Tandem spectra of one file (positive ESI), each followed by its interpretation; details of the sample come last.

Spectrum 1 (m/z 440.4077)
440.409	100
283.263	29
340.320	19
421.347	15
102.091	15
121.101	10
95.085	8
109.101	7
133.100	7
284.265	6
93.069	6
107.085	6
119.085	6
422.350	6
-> Tentative composition C27H54NO3+. This scan alone may not settle the call. RT = 12.4 min

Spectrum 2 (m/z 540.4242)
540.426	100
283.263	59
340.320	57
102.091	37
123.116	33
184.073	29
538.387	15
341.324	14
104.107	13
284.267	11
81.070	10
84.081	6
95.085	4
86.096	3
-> Formula candidates: C31H58NO6+ 0.83. Assuming C31H58NO6+: peaks explained: 340.320 C21H42NO2+, 283.263 C18H35O2+, 123.116 C9H15+. RT = 12.8 min

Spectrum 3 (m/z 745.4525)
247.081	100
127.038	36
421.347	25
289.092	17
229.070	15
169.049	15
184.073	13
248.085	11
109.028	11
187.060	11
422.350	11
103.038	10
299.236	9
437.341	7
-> Mass differences fit C12H20O10 to 421.347. Tentative composition C42H65O11+. RT = 12.9 min

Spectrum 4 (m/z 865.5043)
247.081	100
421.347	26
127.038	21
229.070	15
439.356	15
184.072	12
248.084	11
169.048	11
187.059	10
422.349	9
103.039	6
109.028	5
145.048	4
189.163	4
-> Fragments with one fitting formula: 109.028 C6H5O2+, 103.039 C4H7O3+. RT = 13.0 min

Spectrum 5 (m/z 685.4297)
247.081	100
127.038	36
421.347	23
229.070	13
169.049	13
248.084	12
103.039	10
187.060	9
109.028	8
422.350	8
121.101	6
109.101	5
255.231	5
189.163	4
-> Assigned ions: 421.347 C30H45O+, 247.081 C10H15O7+, 127.038 C6H7O3+. C40H61O9+; most likely C40H60O9 as [M+H]+. No structure assigned. RT = 13.0 min

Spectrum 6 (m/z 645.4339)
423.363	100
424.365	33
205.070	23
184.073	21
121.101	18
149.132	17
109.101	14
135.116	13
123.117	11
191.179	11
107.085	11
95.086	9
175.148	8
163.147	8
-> Peaks explained: 423.363 C30H47O+, 205.070 C8H13O6+, 149.132 C11H17+, 135.116 C10H15+, 121.101 C9H13+, 109.101 C8H13+. C38H61O8+; most likely C38H60O8 as [M+H]+. No structure assigned. Class: Prenol lipids. RT = 13.3 min

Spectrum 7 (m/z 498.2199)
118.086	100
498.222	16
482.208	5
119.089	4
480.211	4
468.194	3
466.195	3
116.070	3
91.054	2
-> Fragments with one fitting formula: 118.086 C5H12NO2+. Formula candidates: C30H32N3O2S+ 0.42. RT = 13.6 min

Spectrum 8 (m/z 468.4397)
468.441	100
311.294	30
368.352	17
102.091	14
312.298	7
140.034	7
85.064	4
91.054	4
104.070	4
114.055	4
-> Main product ions: 368.352 C23H46NO2+, 311.294 C20H39O2+, 102.091 C5H12NO+. Tentatively CCCCCCCCCCCCCCCCCC(=O)OCCN1C(C)(C)CC(O)CC1(C)C or a related isomer (C29H57NO3, [M+H]+). RT = 13.9 min.
Candidates for C29H57NO3 [M+H]+, with the chance of each: CCCCCCCCCCCCCCCCCC(=O)OCCN1C(C)(C)CC(O)CC1(C)C 0.67 | none of these 0.33

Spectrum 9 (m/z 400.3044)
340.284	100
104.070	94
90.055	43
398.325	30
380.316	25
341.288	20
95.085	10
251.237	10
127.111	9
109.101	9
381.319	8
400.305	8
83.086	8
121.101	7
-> Mass differences fit C2H4O2 to 340.284. Assigned ions: 340.284 C20H38NO3+, 104.070 C4H10NO2+, 95.085 C7H11+, 90.055 C3H8NO2+. Tentatively 2-(octadecanoylamino)butanedioic acid, CCCCCCCCCCCCCCCCCC(=O)NC(CC(=O)O)C(=O)O or a related isomer (C22H41NO5, [M+H]+). RT = 13.9 min

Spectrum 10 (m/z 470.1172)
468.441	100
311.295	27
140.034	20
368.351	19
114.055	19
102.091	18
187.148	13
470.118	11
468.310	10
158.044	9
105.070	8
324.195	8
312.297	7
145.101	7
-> Fragments with one fitting formula: 145.101 C11H13+, 140.034 C6H6NO3+, 114.055 C5H8NO2+, 105.070 C8H9+, 102.091 C5H12NO+. RT = 13.9 min

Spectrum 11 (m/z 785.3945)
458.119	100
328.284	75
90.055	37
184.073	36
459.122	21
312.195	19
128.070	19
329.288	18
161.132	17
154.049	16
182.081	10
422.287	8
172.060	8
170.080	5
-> Fragments with one fitting formula: 161.132 C12H17+, 154.049 C7H8NO3+, 128.070 C6H10NO2+, 90.055 C3H8NO2+. RT = 13.9 min

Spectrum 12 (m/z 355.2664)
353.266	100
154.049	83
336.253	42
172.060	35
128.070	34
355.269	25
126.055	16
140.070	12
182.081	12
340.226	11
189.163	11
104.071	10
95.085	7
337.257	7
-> C20H36NO4+; most likely C20H35NO4 as [M+H]+. No structure assigned. What was isolated is the M+1 isotope of that ion. RT = 13.9 min

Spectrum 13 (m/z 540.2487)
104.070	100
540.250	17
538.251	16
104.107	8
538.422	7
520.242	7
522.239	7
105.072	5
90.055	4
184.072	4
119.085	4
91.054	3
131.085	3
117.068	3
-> Fragments with one fitting formula: 104.107 C5H14NO+, 104.070 C4H10NO2+. RT = 14.0 min

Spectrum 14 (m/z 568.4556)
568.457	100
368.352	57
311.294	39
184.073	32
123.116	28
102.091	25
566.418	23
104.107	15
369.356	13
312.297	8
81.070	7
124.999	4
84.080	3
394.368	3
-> Fragments with one fitting formula: 123.116 C9H15+, 104.107 C5H14NO+, 102.091 C5H12NO+, 84.080 C5H10N+, 81.070 C6H9+. RT = 14.1 min

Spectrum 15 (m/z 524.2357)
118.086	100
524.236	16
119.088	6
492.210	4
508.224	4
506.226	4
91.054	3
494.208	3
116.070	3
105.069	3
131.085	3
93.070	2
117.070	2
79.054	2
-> Fragments with one fitting formula: 118.086 C5H12NO2+. Formula candidates: C19H42NO13S+ 0.12. RT = 14.2 min

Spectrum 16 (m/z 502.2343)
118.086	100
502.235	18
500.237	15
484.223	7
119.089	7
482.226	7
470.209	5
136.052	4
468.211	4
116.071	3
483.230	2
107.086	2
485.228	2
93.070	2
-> Fragments with one fitting formula: 118.086 C5H12NO2+. Formula candidates: C26H33FN3O6+ 0.11. RT = 14.3 min

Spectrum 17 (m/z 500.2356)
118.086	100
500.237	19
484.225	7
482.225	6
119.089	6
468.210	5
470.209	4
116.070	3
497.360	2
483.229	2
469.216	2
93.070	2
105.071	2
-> Formula candidates: C30H34N3O2S+ 0.55. The first would be C30H33N3O2S as [M+H]+. Assuming C30H34N3O2S+: fragments: 482.225 C30H32N3OS+, 118.086 C5H12NO2+. RT = 14.3 min

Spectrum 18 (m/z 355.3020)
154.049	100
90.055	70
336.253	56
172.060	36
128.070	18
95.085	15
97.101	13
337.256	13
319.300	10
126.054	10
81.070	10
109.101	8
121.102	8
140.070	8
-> Fragments with one fitting formula: 121.102 C9H13+, 109.101 C8H13+, 97.101 C7H13+, 95.085 C7H11+, 90.055 C3H8NO2+, 81.070 C6H9+. RT = 14.3 min

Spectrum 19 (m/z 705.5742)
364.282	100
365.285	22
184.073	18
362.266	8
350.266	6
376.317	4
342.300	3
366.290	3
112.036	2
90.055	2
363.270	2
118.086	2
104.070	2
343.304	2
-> Main product ions: 376.317 C22H43NNaO2+, 364.282 C20H39NNaO3+, 362.266 C20H37NNaO3+, 350.266 C19H37NNaO3+. Tentative composition C40H78N2NaO6+. RT = 14.5 min

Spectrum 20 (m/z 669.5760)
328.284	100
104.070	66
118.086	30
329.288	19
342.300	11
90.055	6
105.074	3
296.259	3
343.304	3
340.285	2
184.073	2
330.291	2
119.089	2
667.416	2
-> Fragments with one fitting formula: 118.086 C5H12NO2+, 104.070 C4H10NO2+, 90.055 C3H8NO2+. Formula candidates: C39H77N2O6+ 0.47. RT = 14.5 min

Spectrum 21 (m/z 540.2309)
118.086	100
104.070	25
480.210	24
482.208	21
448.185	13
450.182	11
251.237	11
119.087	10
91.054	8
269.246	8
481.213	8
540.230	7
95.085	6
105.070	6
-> Mass differences fit C2H4O2 to 480.210. Fragments with one fitting formula: 118.086 C5H12NO2+, 105.070 C8H9+, 104.070 C4H10NO2+, 95.085 C7H11+, 91.054 C7H7+. RT = 14.5 min

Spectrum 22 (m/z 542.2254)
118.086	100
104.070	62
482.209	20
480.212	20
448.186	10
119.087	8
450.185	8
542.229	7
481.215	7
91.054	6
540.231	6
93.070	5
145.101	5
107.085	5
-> Fragments with one fitting formula: 145.101 C11H13+, 118.086 C5H12NO2+, 107.085 C8H11+, 104.070 C4H10NO2+, 93.070 C7H9+, 91.054 C7H7+. RT = 14.6 min

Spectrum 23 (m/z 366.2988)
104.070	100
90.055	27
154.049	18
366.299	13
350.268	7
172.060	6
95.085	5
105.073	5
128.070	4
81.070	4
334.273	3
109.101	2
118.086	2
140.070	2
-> Peaks explained: 104.070 C4H10NO2+, 90.055 C3H8NO2+. A weak lead: FA 19:2 amide of alanine, C22H39NO3, [M+H]+. RT = 14.7 min

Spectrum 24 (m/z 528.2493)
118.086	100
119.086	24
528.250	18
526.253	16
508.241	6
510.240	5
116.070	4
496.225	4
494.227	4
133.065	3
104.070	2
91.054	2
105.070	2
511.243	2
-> Fragments with one fitting formula: 119.086 C9H11+, 118.086 C5H12NO2+. RT = 14.8 min

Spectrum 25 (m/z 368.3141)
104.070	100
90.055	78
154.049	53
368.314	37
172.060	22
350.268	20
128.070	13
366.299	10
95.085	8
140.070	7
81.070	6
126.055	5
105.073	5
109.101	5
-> Fragments: 128.070 C6H10NO2+, 104.070 C4H10NO2+, 95.085 C7H11+, 90.055 C3H8NO2+. Likely the lipid FA 19:1 amide of alanine (C22H41NO3, [M+H]+). RT = 14.8 min

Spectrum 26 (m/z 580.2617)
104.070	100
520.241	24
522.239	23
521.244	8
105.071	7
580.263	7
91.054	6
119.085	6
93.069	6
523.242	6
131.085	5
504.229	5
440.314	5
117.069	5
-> Mass differences fit C2H4O2 to 520.241. Fragments with one fitting formula: 131.085 C10H11+, 119.085 C9H11+, 104.070 C4H10NO2+, 93.069 C7H9+, 91.054 C7H7+. RT = 14.8 min

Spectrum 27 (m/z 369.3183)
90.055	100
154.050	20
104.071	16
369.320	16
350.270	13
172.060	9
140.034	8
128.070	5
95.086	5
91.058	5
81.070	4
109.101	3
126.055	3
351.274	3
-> Fragments with one fitting formula: 154.050 C7H8NO3+, 140.034 C6H6NO3+, 104.071 C4H10NO2+, 90.055 C3H8NO2+. RT = 15.1 min

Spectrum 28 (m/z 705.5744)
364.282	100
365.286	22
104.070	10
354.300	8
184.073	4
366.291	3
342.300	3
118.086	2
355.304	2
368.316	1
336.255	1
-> Fragments: 354.300 C21H40NO3+, 104.070 C4H10NO2+. Tentative composition C40H78N2NaO6+. RT = 15.1 min

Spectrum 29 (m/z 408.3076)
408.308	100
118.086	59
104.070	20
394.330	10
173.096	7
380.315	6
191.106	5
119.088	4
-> Fragments with one fitting formula: 118.086 C5H12NO2+, 104.070 C4H10NO2+. Formula candidates: C24H42NO4+ 0.38. RT = 15.2 min

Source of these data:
Species: Melophlus (sponge)
Setting: Guam
Method: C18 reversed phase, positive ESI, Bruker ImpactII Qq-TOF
Material: frozen sponge tissue
Extract: dichloromethane-methanol (1:1)
Dataset: Mass spec data for marine sponges of disparate phylogeny
Tags: Marine sponge, Natural products
